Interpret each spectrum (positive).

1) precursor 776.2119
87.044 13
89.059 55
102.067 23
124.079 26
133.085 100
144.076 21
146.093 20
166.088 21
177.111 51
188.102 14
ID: Low-mass fragments fit 89.059 C4H9O2+, 87.044 C4H7O2+. Elutes at 334 s.

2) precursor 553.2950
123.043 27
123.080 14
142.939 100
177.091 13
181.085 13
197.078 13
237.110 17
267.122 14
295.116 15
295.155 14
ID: No annotation. Elutes at 397 s.

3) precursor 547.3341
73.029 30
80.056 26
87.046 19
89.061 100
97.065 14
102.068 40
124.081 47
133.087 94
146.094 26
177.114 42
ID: Likely dodecaethylene glycol, OCCOCCOCCOCCOCCOCCOCCOCCOCCOCCOCCOCCO (C24H50O13, [M+H]+). Class: Organooxygen compounds. Elutes at 355 s.
Chance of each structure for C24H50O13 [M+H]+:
- 0.84 dodecaethylene glycol, OCCOCCOCCOCCOCCOCCOCCOCCOCCOCCOCCOCCO
- 0.16 something else
Peak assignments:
- 73.029: C3H5O2+
- 89.061: C4H9O2+
- 97.065: C6H9O+
- 133.087: C6H13O3+
- 177.114: C8H17O4+

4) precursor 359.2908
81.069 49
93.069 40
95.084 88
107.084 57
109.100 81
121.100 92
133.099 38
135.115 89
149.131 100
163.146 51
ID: Best ion formula, uncertain: C24H39O2+. This scan alone may not settle the call. Some main peaks are unassigned, so the spectrum may be mixed. Elutes at 361 s.

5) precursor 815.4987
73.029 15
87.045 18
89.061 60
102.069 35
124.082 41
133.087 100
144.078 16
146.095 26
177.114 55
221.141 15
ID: Low-mass fragments fit 89.061 C4H9O2+, 87.045 C4H7O2+, 73.029 C3H5O2+. Elutes at 355 s.

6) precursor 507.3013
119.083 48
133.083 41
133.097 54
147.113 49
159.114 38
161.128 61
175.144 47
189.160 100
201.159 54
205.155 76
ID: Unknown. Elutes at 335 s.

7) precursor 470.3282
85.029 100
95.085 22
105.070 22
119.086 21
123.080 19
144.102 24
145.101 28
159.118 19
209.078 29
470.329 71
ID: Tentatively the lipid CAR 22:7 (C29H43NO4, [M+H]+). This scan alone may not settle the call. Elutes at 422 s.
Peak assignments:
- 85.029: C4H5O2+
- 95.085: C7H11+
- 105.070: C8H9+
- 119.086: C9H11+
- 123.080: C8H11O+
- 144.102: C7H14NO2+
- 145.101: C11H13+
- 159.118: C12H15+
- 470.329: C29H44NO4+ (precursor)

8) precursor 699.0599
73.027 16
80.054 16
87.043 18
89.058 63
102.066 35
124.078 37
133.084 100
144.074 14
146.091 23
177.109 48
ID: Low-mass fragments fit 146.091 C5H12N3O2+, 89.058 C4H9O2+, 87.043 C4H7O2+, 73.027 C3H5O2+. Elutes at 339 s.

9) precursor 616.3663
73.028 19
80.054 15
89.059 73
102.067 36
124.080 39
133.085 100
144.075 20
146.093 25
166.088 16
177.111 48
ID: Low-mass fragments fit 144.075 C5H10N3O2+, 89.059 C4H9O2+, 73.028 C3H5O2+. Elutes at 333 s.

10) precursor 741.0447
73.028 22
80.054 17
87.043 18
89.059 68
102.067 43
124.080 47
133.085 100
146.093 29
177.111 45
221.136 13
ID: Low-mass fragments fit 89.059 C4H9O2+, 87.043 C4H7O2+, 73.028 C3H5O2+. Elutes at 354 s.

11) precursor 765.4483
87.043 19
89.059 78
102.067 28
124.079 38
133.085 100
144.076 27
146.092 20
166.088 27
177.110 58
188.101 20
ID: Low-mass fragments fit 144.076 C5H10N3O2+, 89.059 C4H9O2+, 87.043 C4H7O2+. Elutes at 343 s.

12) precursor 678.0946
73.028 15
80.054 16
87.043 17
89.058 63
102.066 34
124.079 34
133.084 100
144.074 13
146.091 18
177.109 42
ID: Low-mass fragments fit 89.058 C4H9O2+, 87.043 C4H7O2+, 73.028 C3H5O2+. Elutes at 342 s.

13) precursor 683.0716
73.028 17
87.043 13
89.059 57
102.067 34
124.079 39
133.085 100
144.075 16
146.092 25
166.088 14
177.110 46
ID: Low-mass fragments fit 89.059 C4H9O2+, 87.043 C4H7O2+, 73.028 C3H5O2+. Elutes at 340 s.

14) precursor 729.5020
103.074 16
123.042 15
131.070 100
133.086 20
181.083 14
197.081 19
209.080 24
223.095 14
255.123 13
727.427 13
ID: No confident match or formula. Elutes at 389 s.

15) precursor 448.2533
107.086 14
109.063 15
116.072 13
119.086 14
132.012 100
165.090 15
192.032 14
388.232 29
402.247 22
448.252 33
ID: Candidate ion formulas, none certain: C25H38NO4S+ (95% of fragment height). Neutral losses: CH2O2 to 402.247, C2H4O2 to 388.232. Low-mass fragments fit 119.086 C9H11+, 116.072 C5H10NO2+, 107.086 C8H11+. Elutes at 382 s.

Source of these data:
Sample origin: Homo sapiens
Mass spectrometer: maXis
Extract: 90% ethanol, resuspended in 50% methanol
Material: feces (swab extract)
Method: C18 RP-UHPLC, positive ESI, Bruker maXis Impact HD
Data set: feeding study
